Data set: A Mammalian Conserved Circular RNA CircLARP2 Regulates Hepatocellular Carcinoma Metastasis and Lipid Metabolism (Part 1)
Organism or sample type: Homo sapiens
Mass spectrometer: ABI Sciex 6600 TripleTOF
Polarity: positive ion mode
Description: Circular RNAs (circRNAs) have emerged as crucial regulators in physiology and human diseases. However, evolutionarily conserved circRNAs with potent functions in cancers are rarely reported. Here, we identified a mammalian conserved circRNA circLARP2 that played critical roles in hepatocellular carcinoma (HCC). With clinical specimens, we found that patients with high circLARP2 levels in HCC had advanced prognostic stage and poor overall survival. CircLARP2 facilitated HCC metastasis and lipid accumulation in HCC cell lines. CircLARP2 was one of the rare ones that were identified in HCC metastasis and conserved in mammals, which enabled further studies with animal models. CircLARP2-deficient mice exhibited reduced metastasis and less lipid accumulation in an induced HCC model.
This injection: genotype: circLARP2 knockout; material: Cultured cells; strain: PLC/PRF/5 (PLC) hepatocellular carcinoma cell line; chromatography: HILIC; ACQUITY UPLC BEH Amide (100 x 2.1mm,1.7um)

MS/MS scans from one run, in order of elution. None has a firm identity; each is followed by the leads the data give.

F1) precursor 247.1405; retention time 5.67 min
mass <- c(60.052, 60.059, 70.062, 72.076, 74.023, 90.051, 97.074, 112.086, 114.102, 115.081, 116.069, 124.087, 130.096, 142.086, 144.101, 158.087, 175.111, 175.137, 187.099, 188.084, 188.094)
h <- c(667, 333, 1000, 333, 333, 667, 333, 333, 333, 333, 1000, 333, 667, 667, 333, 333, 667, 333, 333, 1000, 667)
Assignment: C9H19N4O4+; most likely C9H18N4O4 as [M+H]+. No structure assigned. Much of the strong signal is not assigned to this ion.

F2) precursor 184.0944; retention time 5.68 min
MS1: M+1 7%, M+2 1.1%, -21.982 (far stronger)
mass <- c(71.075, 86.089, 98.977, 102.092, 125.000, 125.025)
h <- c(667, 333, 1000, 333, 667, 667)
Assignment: Composition C7H15NNaO3+; not identified further. Another ion of the same compound would help confirm this. Much of the strong signal is not assigned to this ion.

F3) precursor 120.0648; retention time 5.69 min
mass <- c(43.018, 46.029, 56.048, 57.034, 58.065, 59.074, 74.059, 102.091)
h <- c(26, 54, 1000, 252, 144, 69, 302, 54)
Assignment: [M+H]+ of C4H9NO3; best candidate, uncertain: threonine, CC(O)C(N)C(=O)O. The spectrum may be mixed.

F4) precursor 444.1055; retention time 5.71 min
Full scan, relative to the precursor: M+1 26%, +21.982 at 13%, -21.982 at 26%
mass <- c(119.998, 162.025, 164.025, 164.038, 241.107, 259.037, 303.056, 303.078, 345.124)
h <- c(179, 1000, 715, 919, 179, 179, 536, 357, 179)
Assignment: Mass differences fit C12H20O10 to 119.998.

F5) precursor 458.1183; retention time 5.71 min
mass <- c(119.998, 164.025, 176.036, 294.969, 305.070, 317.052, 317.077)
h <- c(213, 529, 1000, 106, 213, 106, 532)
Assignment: Unassigned.

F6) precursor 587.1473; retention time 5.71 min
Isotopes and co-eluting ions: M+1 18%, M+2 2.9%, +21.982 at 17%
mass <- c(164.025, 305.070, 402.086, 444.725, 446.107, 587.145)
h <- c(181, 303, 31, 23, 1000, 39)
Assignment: Formula candidates: C20H32N2O16P+, score 0.36.

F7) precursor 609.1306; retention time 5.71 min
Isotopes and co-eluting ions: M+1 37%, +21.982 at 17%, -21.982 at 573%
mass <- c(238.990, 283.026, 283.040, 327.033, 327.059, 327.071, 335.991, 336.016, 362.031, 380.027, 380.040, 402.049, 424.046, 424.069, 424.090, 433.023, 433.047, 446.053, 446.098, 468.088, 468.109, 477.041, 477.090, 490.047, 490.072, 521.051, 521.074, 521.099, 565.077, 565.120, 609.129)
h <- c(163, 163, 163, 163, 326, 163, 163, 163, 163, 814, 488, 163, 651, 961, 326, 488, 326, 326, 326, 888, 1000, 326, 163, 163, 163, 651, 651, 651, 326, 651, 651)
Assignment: Mass differences fit C5H8O4 to 477.090, C2H8NO4P to 468.109.

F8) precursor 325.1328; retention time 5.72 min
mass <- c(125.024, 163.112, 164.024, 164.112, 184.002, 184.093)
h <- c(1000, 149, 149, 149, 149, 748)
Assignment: Formula candidates: C14H21N4O3S+, score 0.12.

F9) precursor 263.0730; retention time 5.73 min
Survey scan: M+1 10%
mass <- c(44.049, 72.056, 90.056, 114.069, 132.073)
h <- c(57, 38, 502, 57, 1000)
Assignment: Fragments with one fitting formula: 90.056 C3H8NO2+, 44.049 C2H6N+.

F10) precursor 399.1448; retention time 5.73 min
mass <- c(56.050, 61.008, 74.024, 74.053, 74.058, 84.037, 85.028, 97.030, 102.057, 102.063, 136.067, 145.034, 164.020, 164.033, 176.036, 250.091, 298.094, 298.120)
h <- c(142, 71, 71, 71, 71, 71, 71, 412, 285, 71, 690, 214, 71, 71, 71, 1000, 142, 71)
ion <- c("C3H6N+", NA, "C2H4NO2+", NA, NA, NA, "C4H5O2+", "C5H5O2+", NA, NA, NA, NA, NA, NA, "C6H10NO3S+", NA, "C14H12N5O3+", NA)
Assignment: Composition C15H23N6O5S+; not identified further. Class: 5'-deoxyribonucleosides. This scan alone may not settle the call. Estimated probability 0.98.

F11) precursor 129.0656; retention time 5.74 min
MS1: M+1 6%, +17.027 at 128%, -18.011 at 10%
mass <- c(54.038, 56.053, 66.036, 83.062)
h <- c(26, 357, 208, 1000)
ion <- c(NA, NA, NA, "C4H7N2+")
Assignment: Composition C5H9N2O2+; not identified further. Class: Carboxylic acids and derivatives. This scan alone may not settle the call. Estimated probability 0.98.
Structure candidates, most likely first: 30% Glutamine, NC(=O)CCC(N)C(=O)O as [M+H-H2O]+; 15% 2-Amino-4-cyanobutanoic acid, N#CCCC(N)C(=O)O as [M+H]+; 5% 5-amino-3,4-dihydro-2H-pyrrole-2-carboxylic acid, NC1=NC(C(=O)O)CC1 as [M+H]+; 50% not listed

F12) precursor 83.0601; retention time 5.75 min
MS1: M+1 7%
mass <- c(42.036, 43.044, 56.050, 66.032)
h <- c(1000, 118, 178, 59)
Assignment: Composition C4H7N2+; not identified further. This scan alone may not settle the call. Much of the strong signal is not assigned to this ion.

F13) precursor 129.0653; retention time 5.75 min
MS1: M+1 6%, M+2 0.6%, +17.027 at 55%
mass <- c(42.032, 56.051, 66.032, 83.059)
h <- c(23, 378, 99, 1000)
ion <- c(NA, "C3H6N+", "C4H4N+", "C4H7N2+")
Assignment: [M+H]+ of C5H8N2O2; best candidate, uncertain: 2-Amino-4-cyanobutanoic acid, N#CCCC(N)C(=O)O. Estimated probability 0.68.
Structure candidates for C5H8N2O2 [M+H]+, most likely first: 68% 2-Amino-4-cyanobutanoic acid, N#CCCC(N)C(=O)O; 7% 1,2,3,4-tetrahydropyridazine-3-carboxylic acid, O=C(O)C1CC=CNN1; 7% 1,2,3,6-tetrahydropyrazine-2-carboxylic acid, O=C(O)C1CN=CCN1; 18% not listed

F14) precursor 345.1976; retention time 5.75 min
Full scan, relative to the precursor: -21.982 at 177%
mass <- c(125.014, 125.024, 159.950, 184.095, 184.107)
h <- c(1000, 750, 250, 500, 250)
ion <- c(NA, "C6H5O3+", NA, NA, NA)
Assignment: Composition C14H30N2NaO6+; not identified further. Another ion of the same compound would help confirm this. Estimated probability 0.98.

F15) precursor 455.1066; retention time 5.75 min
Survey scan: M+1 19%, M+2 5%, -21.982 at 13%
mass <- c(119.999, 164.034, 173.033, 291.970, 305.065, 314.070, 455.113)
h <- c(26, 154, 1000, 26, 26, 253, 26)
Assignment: Formula candidates: C15H24N2O12P+, score 0.11; C14H23N4O11S+, score 0.11.

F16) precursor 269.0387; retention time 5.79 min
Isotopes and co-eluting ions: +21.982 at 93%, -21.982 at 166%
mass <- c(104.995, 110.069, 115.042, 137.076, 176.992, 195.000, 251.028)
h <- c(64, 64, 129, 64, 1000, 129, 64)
ion <- c(NA, NA, NA, NA, "C3H7NaO5P+", NA, "C6H13NaO7P+")
Assignment: [M+Na]+ of C6H15O8P; best candidate, uncertain: glycero-3-phospho-(1'-glycerol), O=P(O)(OCC(O)CO)OCC(O)CO. Estimated probability 0.55.
Structure candidates for C6H15O8P [M+Na]+, most likely first: 55% glycero-3-phospho-(1'-glycerol), O=P(O)(OCC(O)CO)OCC(O)CO; 7% bis(1,3-dihydroxypropan-2-yl) hydrogen phosphate, O=P(O)(OC(CO)CO)OC(CO)CO; 4% O=P(O)(OCC(O)CO)OC(CO)CO; 34% not listed
